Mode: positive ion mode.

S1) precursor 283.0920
# dominant (40-100%)
120.0438 [C7H6NO+] 148.0392 [C8H6NO2+]
# intermediate (10-40%)
43.0178 [C2H3O+] 44.0488 [C2H6N+] 53.0022 [C3HO+] 97.0280 [C5H5O2+] 106.0640 [C7H8N+] 108.0450 [C6H6NO+] 114.0547 [C5H8NO2+] 122.0593 [C7H8NO+] 123.0462 124.0409 152.0351 166.0496 [C8H8NO3+] 176.0332 [C9H6NO3+] 191.0798 [C10H11N2O2+ (loss of C2H4O4)]
# minor (0-10%)
42.0336 [C2H4N+] 45.0327 [C2H5O+] 54.0339 [C3H4N+] 55.0178 [C3H3O+] 65.0385 [C5H5+] 68.0495 [C4H6N+] 80.0488 [C5H6N+] 81.0329 [C5H5O+] 91.0559 93.0314 94.0653 [C6H8N+] 107.0727 113.0484 120.0813 [C8H10N+] 121.0300 135.0901 136.0750 [C8H10NO+] 138.0554 [C7H8NO2+] 150.0559 176.0683
Identity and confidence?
Likely formula C12H14N2O6 ([M+H]+, ion C12H15N2O6+). A better scan would help confirm this. Retention time: 122 s.

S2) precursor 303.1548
# dominant (40-100%)
131.0814 [C5H11N2O2+] 173.0925 [C7H13N2O3+]
# intermediate (10-40%)
191.1037
# minor (0-10%)
86.0578 95.0468 113.0593 114.0547 [C5H8NO2+] 150.0898 155.0808 [C7H11N2O2+] 156.0288 171.0116 190.0919 207.0912 271.1015 285.1477 303.1545 [C13H23N2O6+ precursor]
Annotation?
Likely CC(=O)NC(CCCN(O)C(=O)C=C(C)CCO)C(=O)O (C13H22N2O6, [M+H]+). Retention time: 123 s.
Ranked candidates for C13H22N2O6 [M+H]+: CC(=O)NC(CCCN(O)C(=O)C=C(C)CCO)C(=O)O (72%); something else (28%)

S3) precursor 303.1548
# dominant (40-100%)
131.0817 [C5H11N2O2+]
# intermediate (10-40%)
113.0595 [C6H9O2+] 114.0542 [C5H8NO2+] 173.0932
# minor (0-10%)
56.0472 57.0681 67.0529 68.0483 69.0338 [C4H5O+] 69.0682 71.0498 85.0765 86.0605 91.0538 95.0497 [C6H7O+] 96.0434 107.0521 112.0729 116.0702 118.1219 133.0521 144.0628 155.0784 156.0928 159.1177 177.0029 193.0878 201.0629 286.1191
Best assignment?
Tentatively CC(=O)NC(CCCN(O)C(=O)C=C(C)CCO)C(=O)O (C13H22N2O6, [M+H]+). Retention time: 123 s.
Ranked candidates for C13H22N2O6 [M+H]+: CC(=O)NC(CCCN(O)C(=O)C=C(C)CCO)C(=O)O (67%); something else (33%)

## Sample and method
Species: Penicillium atrosanguineum
Mass spectrometer: 6545 Q-TOF LC/MS
Preparation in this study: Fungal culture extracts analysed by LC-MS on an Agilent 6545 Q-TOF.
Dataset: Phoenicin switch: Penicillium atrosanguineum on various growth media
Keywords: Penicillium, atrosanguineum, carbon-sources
